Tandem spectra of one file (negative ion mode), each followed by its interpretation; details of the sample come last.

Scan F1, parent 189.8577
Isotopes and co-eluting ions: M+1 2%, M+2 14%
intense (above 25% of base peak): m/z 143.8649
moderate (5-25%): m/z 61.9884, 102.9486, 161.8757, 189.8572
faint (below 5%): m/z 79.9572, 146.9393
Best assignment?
Reads as inorganic or metal-containing ion. A better scan would help confirm this. Observed at 180 s. Collision energy 30.

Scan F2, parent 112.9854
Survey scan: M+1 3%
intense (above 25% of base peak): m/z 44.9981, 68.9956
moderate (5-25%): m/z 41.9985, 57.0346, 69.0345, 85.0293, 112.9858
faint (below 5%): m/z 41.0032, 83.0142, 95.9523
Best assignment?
Ion C2F3O2-, likely [M-H]- of C2HF3O2; structure open. Some main peaks are unassigned, so the spectrum may be mixed. Observed at 180 s. Collision energy 30.

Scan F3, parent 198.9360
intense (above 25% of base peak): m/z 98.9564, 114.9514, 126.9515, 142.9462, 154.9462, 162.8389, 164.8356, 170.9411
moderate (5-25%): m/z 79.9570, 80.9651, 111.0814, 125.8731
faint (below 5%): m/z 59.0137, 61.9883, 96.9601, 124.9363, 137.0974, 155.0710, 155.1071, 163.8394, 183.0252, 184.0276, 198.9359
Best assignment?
Reads as inorganic or metal-containing ion. Observed at 181 s. Collision energy 30.

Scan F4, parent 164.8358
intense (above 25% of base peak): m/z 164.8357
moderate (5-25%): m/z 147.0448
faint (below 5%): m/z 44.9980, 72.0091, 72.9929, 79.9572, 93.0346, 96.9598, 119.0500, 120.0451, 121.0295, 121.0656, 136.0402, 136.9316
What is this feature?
Unassigned. Observed at 181 s. Collision energy 30.

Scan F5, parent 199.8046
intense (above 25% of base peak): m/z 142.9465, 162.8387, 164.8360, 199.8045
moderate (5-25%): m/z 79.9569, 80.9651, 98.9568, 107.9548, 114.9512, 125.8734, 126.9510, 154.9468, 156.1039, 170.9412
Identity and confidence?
Reads as inorganic or metal-containing ion. Observed at 181 s. Collision energy 30.

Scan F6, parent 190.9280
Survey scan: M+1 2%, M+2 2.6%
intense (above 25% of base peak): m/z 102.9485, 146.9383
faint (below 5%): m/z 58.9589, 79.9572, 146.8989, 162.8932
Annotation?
Reads as inorganic or metal-containing ion. Observed at 182 s. Collision energy 30.

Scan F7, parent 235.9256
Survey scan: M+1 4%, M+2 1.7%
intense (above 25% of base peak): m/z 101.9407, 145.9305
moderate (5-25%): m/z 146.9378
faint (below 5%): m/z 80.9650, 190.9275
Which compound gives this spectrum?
Reads as inorganic or metal-containing ion. Observed at 182 s. Collision energy 30.

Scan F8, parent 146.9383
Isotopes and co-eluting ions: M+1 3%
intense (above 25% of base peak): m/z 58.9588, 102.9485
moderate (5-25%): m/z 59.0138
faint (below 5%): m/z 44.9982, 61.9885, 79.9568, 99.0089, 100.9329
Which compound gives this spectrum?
Likely iron adduct ion: FeC2H3O4-. Observed at 183 s. Collision energy 30.

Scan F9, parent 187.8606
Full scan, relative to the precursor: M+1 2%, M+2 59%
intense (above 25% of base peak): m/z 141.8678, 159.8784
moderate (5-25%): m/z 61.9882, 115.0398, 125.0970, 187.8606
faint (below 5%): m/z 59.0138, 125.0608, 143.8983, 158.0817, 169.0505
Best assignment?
Reads as inorganic or metal-containing ion. Observed at 183 s. Collision energy 30.

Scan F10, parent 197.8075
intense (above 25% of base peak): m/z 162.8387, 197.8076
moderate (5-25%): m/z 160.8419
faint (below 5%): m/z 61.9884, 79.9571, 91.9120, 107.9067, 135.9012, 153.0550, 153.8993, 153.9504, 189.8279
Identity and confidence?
Reads as inorganic or metal-containing ion. Observed at 183 s. Collision energy 30.

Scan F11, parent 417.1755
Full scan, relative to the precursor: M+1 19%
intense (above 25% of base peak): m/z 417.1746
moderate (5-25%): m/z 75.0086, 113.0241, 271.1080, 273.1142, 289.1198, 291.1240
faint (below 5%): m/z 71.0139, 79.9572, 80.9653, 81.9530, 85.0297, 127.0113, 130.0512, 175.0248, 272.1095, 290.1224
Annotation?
Ion formula probably C19H29O10-. Observed at 183 s. Collision energy 30.

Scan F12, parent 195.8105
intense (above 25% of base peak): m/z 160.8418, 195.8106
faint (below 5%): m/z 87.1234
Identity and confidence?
Reads as inorganic or metal-containing ion. A better scan would help confirm this. Observed at 183 s. Collision energy 30.

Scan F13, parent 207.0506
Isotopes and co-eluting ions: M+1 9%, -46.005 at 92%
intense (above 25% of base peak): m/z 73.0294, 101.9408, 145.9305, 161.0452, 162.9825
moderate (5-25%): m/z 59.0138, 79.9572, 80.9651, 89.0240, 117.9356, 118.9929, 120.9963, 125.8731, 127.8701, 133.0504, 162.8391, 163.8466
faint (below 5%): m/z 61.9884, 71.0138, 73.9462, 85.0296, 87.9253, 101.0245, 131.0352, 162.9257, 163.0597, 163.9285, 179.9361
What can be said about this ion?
Ion formula C7H11O7-; adduct and structure open. A better scan would help confirm this. Observed at 184 s. Collision energy 30.

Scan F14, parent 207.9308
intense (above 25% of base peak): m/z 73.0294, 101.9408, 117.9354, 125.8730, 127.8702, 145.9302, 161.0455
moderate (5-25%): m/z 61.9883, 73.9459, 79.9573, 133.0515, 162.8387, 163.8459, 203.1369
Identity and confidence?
Reads as inorganic or metal-containing ion. Observed at 184 s. Collision energy 30.

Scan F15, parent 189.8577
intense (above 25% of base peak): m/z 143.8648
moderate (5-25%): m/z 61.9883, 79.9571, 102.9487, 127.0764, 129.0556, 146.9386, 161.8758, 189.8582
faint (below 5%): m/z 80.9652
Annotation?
Reads as inorganic or metal-containing ion. Observed at 184 s. Collision energy 30.

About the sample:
Sample origin: Mus musculus
MS platform: Thermo Orbitrap Exploris 120
Preparation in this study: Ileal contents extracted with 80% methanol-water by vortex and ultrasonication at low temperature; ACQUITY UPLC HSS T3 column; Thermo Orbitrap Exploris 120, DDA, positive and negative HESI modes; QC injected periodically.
Material: ileal contents
Strain: C57BL/6J
Extract: 80% methanol-water
Treatment: sodium fluoride (gavage)
Dose: 12 mg/kg
Time: 8 weeks
Title: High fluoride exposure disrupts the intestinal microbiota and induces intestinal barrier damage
